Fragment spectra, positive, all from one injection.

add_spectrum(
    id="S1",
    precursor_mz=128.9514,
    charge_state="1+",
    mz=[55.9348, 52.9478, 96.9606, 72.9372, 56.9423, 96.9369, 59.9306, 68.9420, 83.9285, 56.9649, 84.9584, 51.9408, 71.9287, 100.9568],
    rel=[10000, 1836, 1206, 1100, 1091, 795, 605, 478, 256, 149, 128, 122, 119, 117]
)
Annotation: Likely inorganic or metal-containing ion. Estimated probability 0.80.

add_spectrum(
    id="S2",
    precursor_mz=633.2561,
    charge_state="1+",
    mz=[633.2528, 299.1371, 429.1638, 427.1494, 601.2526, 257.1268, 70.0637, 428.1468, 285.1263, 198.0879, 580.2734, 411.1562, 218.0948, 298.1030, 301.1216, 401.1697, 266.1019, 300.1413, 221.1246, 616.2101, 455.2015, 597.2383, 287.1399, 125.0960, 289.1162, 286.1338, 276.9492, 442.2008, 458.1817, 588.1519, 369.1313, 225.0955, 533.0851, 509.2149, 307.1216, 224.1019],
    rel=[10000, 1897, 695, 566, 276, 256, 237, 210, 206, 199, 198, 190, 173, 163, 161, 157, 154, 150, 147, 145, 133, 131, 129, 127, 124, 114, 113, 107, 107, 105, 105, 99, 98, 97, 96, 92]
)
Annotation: Ion formula probably C33H37N4O9+. The call may need more than this one scan. Estimated probability 0.63.
Peak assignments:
  633.2528 = C33H37N4O9+ precursor
  458.1817 = C24H28NO8+
  455.2015 = C21H31N2O9+
  442.2008 = C28H28NO4+
  429.1638 = C22H25N2O7+
  427.1494 = C22H23N2O7+
  411.1562 = C25H21N3O3+•
  401.1697 = C21H25N2O6+
  307.1216 = C22H15N2+
  301.1216 = C21H17O2+
  299.1371 = C17H19N2O3+
  298.1030 = C12H16N3O6+
  286.1338 = C19H16N3+
  285.1263 = C21H17O+
  266.1019 = C13H16NO5+
  257.1268 = C15H17N2O2+
  225.0955 = C8H17O7+
  224.1019 = C10H14N3O3+
  221.1246 = C7H17N4O4+
  198.0879 = C10H14O4+•
  125.0960 = C8H13O+

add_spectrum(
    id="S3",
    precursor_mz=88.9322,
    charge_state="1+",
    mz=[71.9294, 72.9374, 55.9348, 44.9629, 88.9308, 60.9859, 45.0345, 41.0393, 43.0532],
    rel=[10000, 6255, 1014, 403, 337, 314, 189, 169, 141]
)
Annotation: Likely inorganic or metal-containing ion. Estimated probability 0.80.

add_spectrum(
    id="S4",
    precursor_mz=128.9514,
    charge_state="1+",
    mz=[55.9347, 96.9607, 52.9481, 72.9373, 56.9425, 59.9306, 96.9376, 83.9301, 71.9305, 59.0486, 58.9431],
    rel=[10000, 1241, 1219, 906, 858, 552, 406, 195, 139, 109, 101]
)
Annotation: Likely inorganic or metal-containing ion. Estimated probability 0.80.

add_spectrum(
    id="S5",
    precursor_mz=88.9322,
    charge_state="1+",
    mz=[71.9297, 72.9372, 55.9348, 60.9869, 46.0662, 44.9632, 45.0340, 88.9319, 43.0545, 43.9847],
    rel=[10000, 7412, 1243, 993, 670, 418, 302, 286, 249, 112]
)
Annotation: Likely inorganic or metal-containing ion. Estimated probability 0.80.

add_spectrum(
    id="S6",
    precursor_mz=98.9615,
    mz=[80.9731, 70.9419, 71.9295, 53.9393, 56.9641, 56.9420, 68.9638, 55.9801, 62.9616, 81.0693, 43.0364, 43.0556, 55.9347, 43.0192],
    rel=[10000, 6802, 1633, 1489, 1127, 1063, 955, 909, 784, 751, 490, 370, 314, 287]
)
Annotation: Likely inorganic or metal-containing ion. Estimated probability 0.80.

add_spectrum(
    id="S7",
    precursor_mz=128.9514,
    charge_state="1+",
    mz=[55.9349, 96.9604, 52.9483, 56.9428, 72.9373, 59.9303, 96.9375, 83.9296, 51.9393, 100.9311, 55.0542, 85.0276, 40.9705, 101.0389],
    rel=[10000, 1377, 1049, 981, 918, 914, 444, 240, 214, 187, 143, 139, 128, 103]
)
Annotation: Likely inorganic or metal-containing ion. Estimated probability 0.80.

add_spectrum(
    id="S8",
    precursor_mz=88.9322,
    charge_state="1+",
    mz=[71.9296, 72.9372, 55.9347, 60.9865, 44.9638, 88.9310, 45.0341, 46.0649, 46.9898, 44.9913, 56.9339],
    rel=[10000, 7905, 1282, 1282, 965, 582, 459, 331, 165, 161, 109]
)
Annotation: Likely inorganic or metal-containing ion. Estimated probability 0.80.

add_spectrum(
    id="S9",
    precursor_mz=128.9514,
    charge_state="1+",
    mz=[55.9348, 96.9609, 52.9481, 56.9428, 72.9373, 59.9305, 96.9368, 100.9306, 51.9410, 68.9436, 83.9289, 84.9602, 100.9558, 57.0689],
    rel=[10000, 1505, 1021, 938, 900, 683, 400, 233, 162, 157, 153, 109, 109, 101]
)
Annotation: Likely inorganic or metal-containing ion. Estimated probability 0.80.

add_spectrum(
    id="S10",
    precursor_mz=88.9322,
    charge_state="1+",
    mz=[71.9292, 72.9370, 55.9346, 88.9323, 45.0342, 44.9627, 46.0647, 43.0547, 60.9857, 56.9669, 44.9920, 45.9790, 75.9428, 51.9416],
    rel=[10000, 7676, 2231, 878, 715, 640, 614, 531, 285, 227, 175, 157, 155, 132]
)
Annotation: Likely inorganic or metal-containing ion. Estimated probability 0.80.

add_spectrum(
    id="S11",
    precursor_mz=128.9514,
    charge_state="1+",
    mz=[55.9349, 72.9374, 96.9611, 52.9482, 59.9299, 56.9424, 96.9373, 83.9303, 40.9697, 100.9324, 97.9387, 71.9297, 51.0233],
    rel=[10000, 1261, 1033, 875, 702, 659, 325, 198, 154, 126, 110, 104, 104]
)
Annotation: Likely inorganic or metal-containing ion. Estimated probability 0.80.

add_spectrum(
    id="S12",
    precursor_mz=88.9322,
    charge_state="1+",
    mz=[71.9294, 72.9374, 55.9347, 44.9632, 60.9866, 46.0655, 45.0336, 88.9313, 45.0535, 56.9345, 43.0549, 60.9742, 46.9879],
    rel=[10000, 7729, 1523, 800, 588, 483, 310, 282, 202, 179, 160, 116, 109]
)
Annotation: Likely inorganic or metal-containing ion. Estimated probability 0.80.

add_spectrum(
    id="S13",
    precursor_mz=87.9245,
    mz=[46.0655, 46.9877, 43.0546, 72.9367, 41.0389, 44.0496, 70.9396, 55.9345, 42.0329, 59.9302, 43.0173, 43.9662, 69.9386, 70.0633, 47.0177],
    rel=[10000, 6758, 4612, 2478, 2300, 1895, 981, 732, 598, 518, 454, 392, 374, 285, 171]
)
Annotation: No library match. Formula: undetermined.

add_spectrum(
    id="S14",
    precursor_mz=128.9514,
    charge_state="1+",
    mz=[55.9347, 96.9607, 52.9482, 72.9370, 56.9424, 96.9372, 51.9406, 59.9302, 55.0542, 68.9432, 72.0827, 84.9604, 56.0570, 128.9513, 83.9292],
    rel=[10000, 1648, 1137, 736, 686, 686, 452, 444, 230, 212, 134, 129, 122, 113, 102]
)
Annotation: Likely inorganic or metal-containing ion. Estimated probability 0.80.

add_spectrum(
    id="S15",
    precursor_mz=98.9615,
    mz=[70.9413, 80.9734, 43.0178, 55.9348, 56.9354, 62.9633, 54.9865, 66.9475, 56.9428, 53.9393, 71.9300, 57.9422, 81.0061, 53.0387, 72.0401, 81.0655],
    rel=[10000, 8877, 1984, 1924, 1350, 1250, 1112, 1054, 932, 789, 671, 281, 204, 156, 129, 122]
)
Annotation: Likely inorganic or metal-containing ion. Estimated probability 0.80.

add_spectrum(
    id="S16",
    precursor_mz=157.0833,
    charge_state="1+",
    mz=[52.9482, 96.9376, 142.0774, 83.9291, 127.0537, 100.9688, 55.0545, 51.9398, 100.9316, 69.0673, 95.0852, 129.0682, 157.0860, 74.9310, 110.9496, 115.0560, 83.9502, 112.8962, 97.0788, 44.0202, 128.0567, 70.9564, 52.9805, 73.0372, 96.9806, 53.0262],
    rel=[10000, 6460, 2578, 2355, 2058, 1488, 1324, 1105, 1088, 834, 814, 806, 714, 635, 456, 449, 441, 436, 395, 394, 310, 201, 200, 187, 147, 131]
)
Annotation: Likely inorganic or metal-containing ion. Estimated probability 0.80.

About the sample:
Organism: Homo sapiens
Mass spectrometer: 6545 Q-TOF LC/MS
Study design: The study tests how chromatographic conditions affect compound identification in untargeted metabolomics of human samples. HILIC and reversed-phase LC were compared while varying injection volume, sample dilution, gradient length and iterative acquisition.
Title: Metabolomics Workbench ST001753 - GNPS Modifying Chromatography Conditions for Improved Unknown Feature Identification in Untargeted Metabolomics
Tags: GNPS
Repository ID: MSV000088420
